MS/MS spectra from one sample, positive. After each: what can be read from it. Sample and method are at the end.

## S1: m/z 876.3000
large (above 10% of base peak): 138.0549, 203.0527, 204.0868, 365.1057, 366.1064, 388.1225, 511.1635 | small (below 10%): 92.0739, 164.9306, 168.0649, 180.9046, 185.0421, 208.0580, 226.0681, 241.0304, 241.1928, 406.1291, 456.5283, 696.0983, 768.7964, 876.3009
Likely formula C32H55NO25 ([M+Na]+, ion C32H55NNaO25+). This scan alone may not settle the call. Confidence 0.75. Retention 17 s.
Structure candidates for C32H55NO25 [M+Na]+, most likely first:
- Lacto-N-fucopentaose-2, CC(=O)NC1C(OC2C(O)C(CO)OC(OC(C(O)CO)C(O)C(O)C=O)C2O)OC(CO)C(OC2OC(C)C(O)C(O)C2O)C1OC1OC(CO)C(O)C(O)C1O 0.07
- CC(=O)NC1C(OC2C(O)C(CO)OC(OC3C(CO)OC(OC4OC(C)C(O)C(O)C4O)C(O)C3O)C2O)OC(CO)C(O)C1OC1OC(CO)C(O)C(O)C1O 0.06
- CC(=O)NC1C(OC2C(O)C(CO)OC(OC3C(C)OC(OC4C(O)C(O)OC(CO)C4O)C(O)C3O)C2O)OC(CO)C(O)C1OC1OC(CO)C(O)C(O)C1O 0.04
- CC(=O)NC1C(OC2C(O)C(CO)OC(OC3C(CO)OC(O)C(O)C3O)C2O)OC(CO)C(OC2OC(C)C(O)C(O)C2O)C1OC1OC(CO)C(O)C(O)C1O 0.04
- CC(=O)NC1C(O)OC(CO)C(OC2OC(CO)C(O)C(O)C2O)C1OC1OC(CO)C(OC2OC(COC3OC(C)C(O)C(O)C3O)C(O)C(O)C2O)C(O)C1O 0.03
- other 0.76
Peak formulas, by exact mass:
- 876.3009 C32H55NNaO25+ precursor
- 241.0304 C8H10NaO7+
- 226.0681 C8H13NNaO5+
- 208.0580 C8H11NNaO4+
- 204.0868 C8H14NO5+
- 203.0527 C6H12NaO6+
- 185.0421 C6H10NaO5+
- 168.0649 C8H10NO3+
- 138.0549 C7H8NO2+

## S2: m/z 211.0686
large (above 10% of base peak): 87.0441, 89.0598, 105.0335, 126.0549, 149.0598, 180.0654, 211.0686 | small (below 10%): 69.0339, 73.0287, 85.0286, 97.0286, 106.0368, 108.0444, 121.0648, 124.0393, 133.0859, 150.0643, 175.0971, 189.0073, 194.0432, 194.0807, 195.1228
The ion is C7H12N2NaO4+. Another ion of the same compound would help confirm this. Retention 22 s.

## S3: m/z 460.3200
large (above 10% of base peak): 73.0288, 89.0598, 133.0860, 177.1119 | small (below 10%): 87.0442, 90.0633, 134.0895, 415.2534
Low-mass fragments fit 89.0598 C4H9O2+, 87.0442 C4H7O2+, 73.0288 C3H5O2+. Possible markers: 89.0598 (polyethylene glycol unit). No formula scored well. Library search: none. Retention 10 s.

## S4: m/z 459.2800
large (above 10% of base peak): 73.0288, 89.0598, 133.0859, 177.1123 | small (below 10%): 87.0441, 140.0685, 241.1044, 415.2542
[M+H]+ of C20H42O11, probably decaethylene glycol, OCCOCCOCCOCCOCCOCCOCCOCCOCCOCCO. Class: Organooxygen compounds. Confidence 0.77. Retention 34 s.
Structure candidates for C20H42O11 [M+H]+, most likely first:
- decaethylene glycol, OCCOCCOCCOCCOCCOCCOCCOCCOCCOCCO 0.77
- other 0.23
Peak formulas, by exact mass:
- 415.2542 C18H39O10+ loss of C2H4O
- 177.1123 C8H17O4+ from *CCOCCOCCOCCO
- 89.0598 C4H9O2+ from *CCOCCO
- 87.0441 C4H7O2+
- 73.0288 C3H5O2+

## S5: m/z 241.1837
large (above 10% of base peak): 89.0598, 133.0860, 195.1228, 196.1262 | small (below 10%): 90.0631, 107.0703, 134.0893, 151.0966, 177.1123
[M+NH4]+ of C10H22O5, probably 3,6,9,12-Tetraoxatetradecan-1-ol, CCOCCOCCOCCOCCO. Class: Organooxygen compounds. What was isolated is the M+1 isotope of that ion. Confidence 0.72. Retention 37 s.

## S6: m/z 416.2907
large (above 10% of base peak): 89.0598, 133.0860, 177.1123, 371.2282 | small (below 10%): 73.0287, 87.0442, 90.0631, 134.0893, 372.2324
Low-mass fragments fit 89.0598 C4H9O2+, 73.0287 C3H5O2+. Possible markers: 89.0598 (polyethylene glycol unit). No formula scored well. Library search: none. Retention 4 s.

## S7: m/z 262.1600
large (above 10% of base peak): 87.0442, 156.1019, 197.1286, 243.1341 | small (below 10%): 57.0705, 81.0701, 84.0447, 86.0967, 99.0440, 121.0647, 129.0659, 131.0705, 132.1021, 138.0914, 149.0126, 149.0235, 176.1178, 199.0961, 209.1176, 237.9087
Low-mass fragments fit 87.0442 C4H7O2+, 86.0967 C5H12N+, 84.0447 C4H6NO+, 57.0705 C4H9+. No formula scored well. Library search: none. Retention 40 s.

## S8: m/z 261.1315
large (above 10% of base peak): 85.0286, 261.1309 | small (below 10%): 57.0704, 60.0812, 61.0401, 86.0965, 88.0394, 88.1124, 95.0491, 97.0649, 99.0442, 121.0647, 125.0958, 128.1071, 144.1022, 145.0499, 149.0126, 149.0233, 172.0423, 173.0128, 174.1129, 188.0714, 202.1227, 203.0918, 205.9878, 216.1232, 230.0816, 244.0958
Low-mass fragments fit 88.1124 C5H14N+, 88.0394 C3H6NO2+, 86.0965 C5H12N+, 85.0286 C4H5O2+, 60.0812 C3H10N+, 57.0704 C4H9+. Possible markers: 85.0286 (the acylcarnitine marker). No formula scored well. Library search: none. Retention 31 s.

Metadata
Sample origin: Homo sapiens
MS platform: Q Exactive
Study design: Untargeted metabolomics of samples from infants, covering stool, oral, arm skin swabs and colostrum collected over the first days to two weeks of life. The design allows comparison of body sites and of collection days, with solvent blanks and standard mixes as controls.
Extract: ethanol-water (9:1)
Material: feces
Time: day 6
Method: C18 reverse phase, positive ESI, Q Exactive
Keywords: SEED, untargeted metabolomics, fecal
MassIVE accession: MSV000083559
